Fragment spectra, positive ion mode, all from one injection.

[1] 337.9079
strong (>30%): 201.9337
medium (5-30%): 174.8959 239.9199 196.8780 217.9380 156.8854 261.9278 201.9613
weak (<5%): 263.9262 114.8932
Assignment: Ranked ion formulas (unconfirmed): C9H7BrCl2N3O2+ (53% of fragment height). RT = 0.3 min

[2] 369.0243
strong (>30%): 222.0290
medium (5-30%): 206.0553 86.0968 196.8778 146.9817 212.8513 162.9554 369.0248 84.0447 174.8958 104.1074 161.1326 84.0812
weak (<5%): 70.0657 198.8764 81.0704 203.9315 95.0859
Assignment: Small ions: 161.1326 C12H17+, 104.1074 C5H14NO+, 86.0968 C5H12N+, 84.0812 C5H10N+, 84.0447 C4H6NO+. RT = 0.3 min

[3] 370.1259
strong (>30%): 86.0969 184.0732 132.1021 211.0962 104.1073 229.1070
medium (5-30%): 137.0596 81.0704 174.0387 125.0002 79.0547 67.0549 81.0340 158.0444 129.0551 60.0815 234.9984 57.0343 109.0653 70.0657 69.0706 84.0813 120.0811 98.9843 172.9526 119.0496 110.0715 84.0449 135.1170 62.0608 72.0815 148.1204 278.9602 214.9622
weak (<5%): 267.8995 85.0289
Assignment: Losses from the precursor: C2H8NO4P to 229.1070. Small ions: 135.1170 C10H15+, 120.0811 C8H10N+, 109.0653 C7H9O+, 104.1073 C5H14NO+, 86.0969 C5H12N+, 84.0813 C5H10N+, 84.0449 C4H6NO+, 81.0704 C6H9+, 81.0340 C5H5O+, 79.0547 C6H7+, 72.0815 C4H10N+, 70.0657 C4H8N+, 69.0706 C5H9+, 67.0549 C5H7+, 62.0608 C2H8NO+, 60.0815 C3H10N+, 57.0343 C3H5O+. Ranked ion formulas (unconfirmed): C18H21NNaO6+ (97% of fragment height). RT = 0.6 min

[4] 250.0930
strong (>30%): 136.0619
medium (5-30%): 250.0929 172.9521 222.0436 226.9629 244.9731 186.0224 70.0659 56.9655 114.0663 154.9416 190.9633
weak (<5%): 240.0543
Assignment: Best ion formula, uncertain: C10H12N5O3+. May be an in-source fragment. Estimated probability 0.89. RT = 0.7 min.
Annotated peaks: 70.0659 C4H8N+; 114.0663 C4H8N3O+; 136.0619 C5H6N5+; 250.0929 C10H12N5O3+ (precursor)

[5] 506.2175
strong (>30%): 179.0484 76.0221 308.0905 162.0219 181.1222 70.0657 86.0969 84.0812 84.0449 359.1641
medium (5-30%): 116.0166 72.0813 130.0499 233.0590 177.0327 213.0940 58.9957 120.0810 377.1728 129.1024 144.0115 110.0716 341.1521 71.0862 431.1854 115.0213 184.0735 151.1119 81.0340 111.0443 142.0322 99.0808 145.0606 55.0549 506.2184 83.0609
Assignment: Best ion formula, uncertain: C21H36N3O9S+. A better scan would help confirm this. Estimated probability 0.70. RT = 2.4 min.
Annotated peaks: 55.0549 C4H7+; 58.9957 C2H3S+; 70.0657 C4H8N+; 71.0862 C5H11+; 72.0813 C4H10N+; 76.0221 C2H6NS+; 81.0340 C5H5O+; 83.0609 C4H7N2+; 84.0449 C4H6NO+; 84.0812 C5H10N+; 86.0969 C5H12N+; 99.0808 C6H11O+; 110.0716 C5H8N3+; 111.0443 C6H7O2+; 115.0213 C5H7OS+; 116.0166 C4H6NOS+; 120.0810 C8H10N+; 129.1024 C6H13N2O+; 130.0499 C5H8NO3+; 142.0322 C6H8NOS+; 144.0115 C5H6NO2S+; 145.0606 C5H9N2O3+; 151.1119 C10H15O+; 162.0219 C5H8NO3S+; 179.0484 C5H11N2O3S+; 181.1222 C11H17O2+; 184.0735 C9H12O4+•; 213.0940 C11H17O2S+; 308.0905 C10H18N3O6S+; 359.1641 C16H27N2O5S+; 431.1854 C19H31N2O7S+; 506.2184 C21H36N3O9S+ (precursor)

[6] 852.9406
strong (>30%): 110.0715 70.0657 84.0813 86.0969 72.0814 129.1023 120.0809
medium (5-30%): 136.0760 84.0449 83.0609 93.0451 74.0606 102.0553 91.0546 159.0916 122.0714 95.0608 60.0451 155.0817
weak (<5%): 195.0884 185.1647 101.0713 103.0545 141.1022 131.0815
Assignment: Small ions: 159.0916 C10H11N2+, 122.0714 C6H8N3+, 120.0809 C8H10N+, 102.0553 C4H8NO2+, 95.0608 C5H7N2+, 93.0451 C5H5N2+, 91.0546 C7H7+, 86.0969 C5H12N+, 84.0813 C5H10N+, 84.0449 C4H6NO+, 83.0609 C4H7N2+, 74.0606 C3H8NO+, 72.0814 C4H10N+, 70.0657 C4H8N+, 60.0451 C2H6NO+. RT = 2.4 min

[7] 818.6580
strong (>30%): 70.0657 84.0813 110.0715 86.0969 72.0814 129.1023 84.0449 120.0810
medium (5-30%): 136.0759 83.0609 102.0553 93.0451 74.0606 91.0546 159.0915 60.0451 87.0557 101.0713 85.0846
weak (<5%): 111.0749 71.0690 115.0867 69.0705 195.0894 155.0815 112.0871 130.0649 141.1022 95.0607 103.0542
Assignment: Small ions: 159.0915 C10H11N2+, 120.0810 C8H10N+, 102.0553 C4H8NO2+, 101.0713 C4H9N2O+, 93.0451 C5H5N2+, 91.0546 C7H7+, 87.0557 C3H7N2O+, 86.0969 C5H12N+, 84.0813 C5H10N+, 84.0449 C4H6NO+, 83.0609 C4H7N2+, 74.0606 C3H8NO+, 72.0814 C4H10N+, 70.0657 C4H8N+, 60.0451 C2H6NO+. RT = 2.4 min

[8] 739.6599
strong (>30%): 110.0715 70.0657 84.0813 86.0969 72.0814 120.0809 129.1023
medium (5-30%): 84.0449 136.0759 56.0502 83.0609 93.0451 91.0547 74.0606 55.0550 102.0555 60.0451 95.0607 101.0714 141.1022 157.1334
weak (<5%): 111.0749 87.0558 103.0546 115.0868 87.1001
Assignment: Small ions: 120.0809 C8H10N+, 102.0555 C4H8NO2+, 101.0714 C4H9N2O+, 95.0607 C5H7N2+, 93.0451 C5H5N2+, 91.0547 C7H7+, 86.0969 C5H12N+, 84.0813 C5H10N+, 84.0449 C4H6NO+, 83.0609 C4H7N2+, 74.0606 C3H8NO+, 72.0814 C4H10N+, 70.0657 C4H8N+, 60.0451 C2H6NO+, 56.0502 C3H6N+, 55.0550 C4H7+. RT = 2.4 min

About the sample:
Sample origin: Golden Syrian hamster
Acquired on: Q Exactive Plus
Treatment: no antibiotics
Method: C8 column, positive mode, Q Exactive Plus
Health: infected with Leishmania donovani
Material: spleen
Dataset: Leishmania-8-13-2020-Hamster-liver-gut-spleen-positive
